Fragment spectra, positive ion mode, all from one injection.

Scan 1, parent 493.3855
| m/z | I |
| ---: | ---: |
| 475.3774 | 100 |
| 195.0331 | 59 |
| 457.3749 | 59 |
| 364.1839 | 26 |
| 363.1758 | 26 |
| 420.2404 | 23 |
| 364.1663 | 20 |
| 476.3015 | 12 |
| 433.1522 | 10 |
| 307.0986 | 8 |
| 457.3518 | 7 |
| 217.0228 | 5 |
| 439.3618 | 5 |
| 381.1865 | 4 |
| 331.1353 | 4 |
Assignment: Best ion formula, uncertain: C30H53O5+. Eluted at 71 s.

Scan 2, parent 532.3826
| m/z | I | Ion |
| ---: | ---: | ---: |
| 532.3831 | 100 | C28H54NO8+ precursor |
| 515.3597 | 35 | C28H51O8+ (loss of NH3) |
| 403.2319 | 12 | C20H35O8+ (loss of C8H19N) |
| 277.2135 | 11 |  |
| 473.1965 | 6 |  |
| 133.0847 | 5 |  |
| 233.1856 | 5 |  |
| 177.1092 | 4 |  |
| 221.1376 | 3 |  |
| 165.0903 | 3 | C10H13O2+ |
| 209.1170 | 3 | C12H17O3+ |
| 104.1063 | 3 |  |
| 530.6583 | 2 |  |
| 89.0636 | 2 |  |
| 315.1787 | 2 | C16H27O6+ |
| 321.2425 | 2 |  |
| 121.0643 | 2 | C8H9O+ |
| 471.3269 | 1 |  |
| 57.0717 | 1 |  |
Assignment: [M+NH4]+ of C28H50O8, probably CC(C)(C)CC(C)(C)c1ccc(OCCOCCOCCOCCOCCOCCOCCO)cc1. A better scan would help confirm this. Confidence 0.70. Eluted at 71 s.
Ranked candidates for C28H50O8 [M+NH4]+: CC(C)(C)CC(C)(C)c1ccc(OCCOCCOCCOCCOCCOCCOCCO)cc1 (0.70); CCCCCC(C)(C)c1ccc(OCCOCCOCCOCCOCCOCCOCCO)cc1 (0.03); not listed (0.27)

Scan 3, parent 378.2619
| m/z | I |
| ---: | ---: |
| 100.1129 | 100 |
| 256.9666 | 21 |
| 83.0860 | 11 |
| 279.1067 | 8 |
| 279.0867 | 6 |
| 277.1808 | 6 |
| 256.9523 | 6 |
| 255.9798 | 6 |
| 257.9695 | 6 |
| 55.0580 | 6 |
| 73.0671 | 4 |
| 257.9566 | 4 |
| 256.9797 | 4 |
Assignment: Ranked ion formulas (unconfirmed): C22H36NO4+ (38% of fragment height). Small ions: 100.1129 C6H14N+, 83.0860 C6H11+. Eluted at 72 s.

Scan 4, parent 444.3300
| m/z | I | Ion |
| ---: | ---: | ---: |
| 427.3048 | 100 | C24H43O6+ (loss of NH3) |
| 444.3291 | 98 | C24H46NO6+ precursor |
| 315.1825 | 56 | C16H27O6+ (loss of C8H19N) |
| 165.0907 | 13 | C10H13O2+ |
| 133.0868 | 9 |  |
| 121.0654 | 8 | C8H9O+ |
| 277.2170 | 7 |  |
| 177.1167 | 6 |  |
| 209.1180 | 6 | C12H17O3+ |
| 89.0591 | 6 |  |
| 233.1882 | 5 |  |
| 399.2447 | 4 |  |
| 321.2421 | 4 |  |
| 57.0751 | 3 |  |
Assignment: [M+NH4]+ of C24H42O6, probably CC(C)(C)CC(C)(C)c1ccc(OCCOCCOCCOCCOCCO)cc1. Confidence 0.77. Eluted at 72 s.
Ranked candidates for C24H42O6 [M+NH4]+: CC(C)(C)CC(C)(C)c1ccc(OCCOCCOCCOCCOCCO)cc1 (0.77); not listed (0.23)

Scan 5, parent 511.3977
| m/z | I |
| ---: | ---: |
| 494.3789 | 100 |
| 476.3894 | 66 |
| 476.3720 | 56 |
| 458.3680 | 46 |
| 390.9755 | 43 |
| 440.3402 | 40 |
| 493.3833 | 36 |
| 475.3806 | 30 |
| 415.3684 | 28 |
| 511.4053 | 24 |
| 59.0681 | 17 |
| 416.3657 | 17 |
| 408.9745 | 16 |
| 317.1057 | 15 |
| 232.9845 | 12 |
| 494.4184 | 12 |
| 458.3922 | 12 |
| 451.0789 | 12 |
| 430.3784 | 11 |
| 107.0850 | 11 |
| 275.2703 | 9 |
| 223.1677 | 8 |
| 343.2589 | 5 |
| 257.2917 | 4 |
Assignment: Best ion formula, uncertain: C30H55O6+. Another ion of the same compound would help confirm this. Eluted at 73 s.

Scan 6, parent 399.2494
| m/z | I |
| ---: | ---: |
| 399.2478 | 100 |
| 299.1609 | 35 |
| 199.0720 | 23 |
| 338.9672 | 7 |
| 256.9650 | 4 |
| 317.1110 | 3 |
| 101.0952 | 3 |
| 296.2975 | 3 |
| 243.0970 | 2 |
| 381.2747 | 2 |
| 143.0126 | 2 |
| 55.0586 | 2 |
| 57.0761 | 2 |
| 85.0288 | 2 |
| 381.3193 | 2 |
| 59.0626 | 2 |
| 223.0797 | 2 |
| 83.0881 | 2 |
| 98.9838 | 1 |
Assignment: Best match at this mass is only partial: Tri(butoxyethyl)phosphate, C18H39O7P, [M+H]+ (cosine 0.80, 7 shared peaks). Ranked ion formulas (unconfirmed): C18H40O7P+ (44% of fragment height). Small ions: 85.0288 C4H5O2+. Eluted at 74 s.

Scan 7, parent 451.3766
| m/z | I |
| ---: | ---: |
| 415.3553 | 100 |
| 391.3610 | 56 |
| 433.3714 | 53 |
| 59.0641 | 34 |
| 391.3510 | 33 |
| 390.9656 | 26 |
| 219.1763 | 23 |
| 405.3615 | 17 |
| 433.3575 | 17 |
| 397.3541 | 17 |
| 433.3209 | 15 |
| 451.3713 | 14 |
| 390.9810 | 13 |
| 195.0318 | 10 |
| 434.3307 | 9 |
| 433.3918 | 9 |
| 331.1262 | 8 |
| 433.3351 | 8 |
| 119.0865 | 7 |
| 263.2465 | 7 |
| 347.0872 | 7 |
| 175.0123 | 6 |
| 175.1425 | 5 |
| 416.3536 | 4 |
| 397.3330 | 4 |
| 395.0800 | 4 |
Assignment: Best ion formula, uncertain: C28H51O4+. Eluted at 75 s.

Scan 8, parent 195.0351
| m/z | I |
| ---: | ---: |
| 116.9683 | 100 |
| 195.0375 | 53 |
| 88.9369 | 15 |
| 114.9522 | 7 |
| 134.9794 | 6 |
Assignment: Reads as inorganic or metal-containing ion. Confidence 0.80. Eluted at 77 s.

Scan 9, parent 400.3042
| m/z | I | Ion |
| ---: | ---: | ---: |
| 383.2740 | 100 |  |
| 271.1532 | 92 | C14H23O5+ (loss of C8H19N) |
| 400.3044 | 35 | C22H42NO5+ precursor |
| 165.0901 | 17 | C10H13O2+ |
| 121.0649 | 15 | C8H9O+ |
| 199.0714 | 9 |  |
| 133.0850 | 8 |  |
| 209.1188 | 7 | C12H17O3+ (loss of C10H25NO2) |
| 300.1676 | 6 |  |
| 339.9717 | 5 |  |
| 89.0603 | 4 |  |
| 300.1534 | 4 |  |
| 57.0723 | 4 |  |
| 299.1685 | 4 |  |
| 233.1869 | 3 |  |
| 277.2058 | 3 |  |
| 177.1118 | 3 |  |
Assignment: Best ion formula, uncertain: C22H42NO5+. A better scan would help confirm this. Confidence 0.87. Eluted at 77 s.

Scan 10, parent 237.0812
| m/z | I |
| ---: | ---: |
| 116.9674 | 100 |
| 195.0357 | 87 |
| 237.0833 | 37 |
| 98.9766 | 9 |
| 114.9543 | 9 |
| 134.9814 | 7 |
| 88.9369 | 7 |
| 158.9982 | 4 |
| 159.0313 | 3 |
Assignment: Probably not a sample metabolite as such: calcium adduct ion, CaC8H21O3S+. Confidence 0.93. Eluted at 79 s.

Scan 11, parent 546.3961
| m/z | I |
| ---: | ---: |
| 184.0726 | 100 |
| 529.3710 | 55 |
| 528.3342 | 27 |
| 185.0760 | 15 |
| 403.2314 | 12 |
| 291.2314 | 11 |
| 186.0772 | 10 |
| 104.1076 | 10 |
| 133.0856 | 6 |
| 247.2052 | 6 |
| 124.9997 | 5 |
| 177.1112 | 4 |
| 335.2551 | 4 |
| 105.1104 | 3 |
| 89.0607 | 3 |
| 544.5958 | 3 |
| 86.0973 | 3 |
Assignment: Precursor loses NH3 to 529.3710. Small ions: 104.1076 C5H14NO+. Eluted at 86 s.

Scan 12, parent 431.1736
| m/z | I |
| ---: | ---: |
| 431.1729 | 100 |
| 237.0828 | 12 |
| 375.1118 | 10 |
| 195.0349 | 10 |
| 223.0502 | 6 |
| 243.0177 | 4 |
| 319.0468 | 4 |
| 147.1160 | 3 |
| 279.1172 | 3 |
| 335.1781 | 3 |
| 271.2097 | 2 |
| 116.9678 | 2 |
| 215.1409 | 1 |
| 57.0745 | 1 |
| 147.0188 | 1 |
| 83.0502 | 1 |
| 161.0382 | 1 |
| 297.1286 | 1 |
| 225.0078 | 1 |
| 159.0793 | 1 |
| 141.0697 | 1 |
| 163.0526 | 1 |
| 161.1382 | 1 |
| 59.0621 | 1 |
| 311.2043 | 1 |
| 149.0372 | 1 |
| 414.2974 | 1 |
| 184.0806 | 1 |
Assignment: Precursor loses C4H8 to 375.1118. Small ions: 141.0697 C11H9+, 83.0502 C5H7O+. Eluted at 88 s.

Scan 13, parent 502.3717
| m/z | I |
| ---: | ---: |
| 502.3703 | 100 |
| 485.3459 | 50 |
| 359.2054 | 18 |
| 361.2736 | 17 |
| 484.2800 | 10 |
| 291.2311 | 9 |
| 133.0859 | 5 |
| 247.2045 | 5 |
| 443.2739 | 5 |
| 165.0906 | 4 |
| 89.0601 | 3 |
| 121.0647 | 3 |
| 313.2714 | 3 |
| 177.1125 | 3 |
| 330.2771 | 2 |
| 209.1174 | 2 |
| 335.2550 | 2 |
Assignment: Precursor loses NH3 to 485.3459. Small ions: 89.0601 C4H9O2+. Eluted at 93 s.

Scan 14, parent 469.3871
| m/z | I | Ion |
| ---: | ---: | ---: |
| 469.3875 | 100 | C28H53O5+ precursor |
| 415.3553 | 81 | C28H47O2+ (loss of 3 H2O) |
| 433.3664 | 78 | C28H49O3+ (loss of 2 H2O) |
| 291.2315 | 17 |  |
| 397.3444 | 14 | C28H45O+ (loss of H8O4) |
| 451.3779 | 11 | C28H51O4+ (loss of H2O) |
| 367.3697 | 8 |  |
| 367.3558 | 6 | C24H47O2+ (loss of C4H6O3) |
| 349.3426 | 6 |  |
| 349.1575 | 6 |  |
| 289.2533 | 6 |  |
| 263.2340 | 6 |  |
| 309.2444 | 5 | C19H33O3+ (loss of C9H20O2) |
| 289.2184 | 5 |  |
| 133.1006 | 5 | C10H13+ |
| 135.1175 | 4 | C10H15+ |
| 373.3524 | 4 |  |
| 203.1760 | 4 |  |
| 181.1659 | 4 |  |
| 245.2249 | 4 | C18H29+ |
| 205.1962 | 3 | C15H25+ |
| 405.3654 | 3 |  |
| 452.3535 | 3 |  |
| 331.2950 | 3 |  |
| 85.0315 | 3 |  |
| 103.0389 | 3 |  |
| 303.2367 | 3 |  |
| 333.2798 | 3 |  |
Assignment: Ion C28H53O5+, likely [M+H]+ of C28H52O5; structure open. Confidence 0.84. Eluted at 95 s.

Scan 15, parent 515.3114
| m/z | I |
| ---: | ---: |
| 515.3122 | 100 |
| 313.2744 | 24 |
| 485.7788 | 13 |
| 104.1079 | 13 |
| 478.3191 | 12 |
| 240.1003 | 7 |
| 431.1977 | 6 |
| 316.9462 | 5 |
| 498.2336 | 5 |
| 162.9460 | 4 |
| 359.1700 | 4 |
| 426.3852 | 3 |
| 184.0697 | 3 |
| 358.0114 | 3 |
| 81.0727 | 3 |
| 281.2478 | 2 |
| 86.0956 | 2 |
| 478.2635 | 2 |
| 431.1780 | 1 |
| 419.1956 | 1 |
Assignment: Small ions: 104.1079 C5H14NO+, 86.0956 C5H12N+. Eluted at 95 s.

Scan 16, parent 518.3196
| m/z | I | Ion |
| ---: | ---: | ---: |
| 518.3198 | 100 | C24H50NNaO7P+ precursor |
| 459.2475 | 50 | C21H41NaO7P+ (loss of C3H9N) |
| 313.2730 | 11 | C19H37O3+ |
| 146.9820 | 7 | C2H5NaO4P+ |
| 104.1082 | 3 | C5H14NO+ |
Assignment: Tentatively the lipid LPC 16:0 (C24H50NO7P, [M+Na]+). Confidence 0.63. Eluted at 95 s.

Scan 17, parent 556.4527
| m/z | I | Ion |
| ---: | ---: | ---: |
| 498.3432 | 100 |  |
| 521.4169 | 94 | C32H57O5+ (loss of H2O + NH3) |
| 503.4067 | 32 | C32H55O4+ (loss of 2 H2O + NH3) |
| 539.4278 | 29 | C32H59O6+ (loss of NH3) |
| 497.3425 | 14 |  |
| 184.0722 | 10 |  |
| 391.3566 | 9 | C26H47O2+ (loss of C6H15NO4) |
| 485.3962 | 8 | C32H53O3+ (loss of H9NO3) |
| 526.3017 | 6 |  |
| 379.2817 | 6 |  |
| 415.2839 | 6 |  |
| 467.3836 | 6 |  |
| 556.4494 | 6 |  |
| 480.3328 | 5 |  |
| 185.0746 | 5 |  |
| 343.2627 | 4 |  |
| 223.1703 | 4 |  |
| 405.3667 | 3 |  |
| 186.0760 | 3 |  |
| 104.1067 | 3 |  |
| 375.3598 | 3 |  |
Assignment: Best ion formula, uncertain: C32H62NO6+. Confidence 0.59. Eluted at 98 s.
Ranked candidates for C32H58O6 [M+NH4]+: 13,20-dioxodotriacontanedioic acid, O=C(O)CCCCCCCCCCCC(=O)CCCCCCC(=O)CCCCCCCCCCCC(=O)O (0.34); not listed (0.66)

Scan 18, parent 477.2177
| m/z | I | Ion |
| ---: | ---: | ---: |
| 435.1684 | 100 | C19H33O7P2+ (loss of C3H6) |
| 229.0021 | 59 | C5H11O6P2+ |
| 477.2163 | 49 | C22H39O7P2+ precursor |
| 183.0413 | 26 |  |
| 379.1064 | 15 | C15H25O7P2+ (loss of C7H14) |
| 165.0311 | 14 | C5H10O4P+ |
| 117.0098 | 7 |  |
| 147.0205 | 5 | C5H8O3P+ |
| 417.1581 | 4 |  |
Assignment: Best ion formula, uncertain: C22H39O7P2+. Confidence 0.74. Eluted at 111 s.

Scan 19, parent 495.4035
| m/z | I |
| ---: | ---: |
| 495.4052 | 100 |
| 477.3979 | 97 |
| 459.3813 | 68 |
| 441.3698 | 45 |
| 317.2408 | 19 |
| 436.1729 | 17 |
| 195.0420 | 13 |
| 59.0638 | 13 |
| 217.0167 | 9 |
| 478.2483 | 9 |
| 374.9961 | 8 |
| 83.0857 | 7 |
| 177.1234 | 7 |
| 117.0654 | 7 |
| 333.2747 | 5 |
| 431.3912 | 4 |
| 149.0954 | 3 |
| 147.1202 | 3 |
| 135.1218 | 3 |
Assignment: Best ion formula, uncertain: C30H55O5+. A better scan would help confirm this. Eluted at 112 s.

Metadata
Organism: Homo sapiens
Run details: method: QTOF positive mode; material: blood plasma; time: baseline before first ECT; clinical group: treatment-resistant depression; treatment: electroconvulsive therapy
Study: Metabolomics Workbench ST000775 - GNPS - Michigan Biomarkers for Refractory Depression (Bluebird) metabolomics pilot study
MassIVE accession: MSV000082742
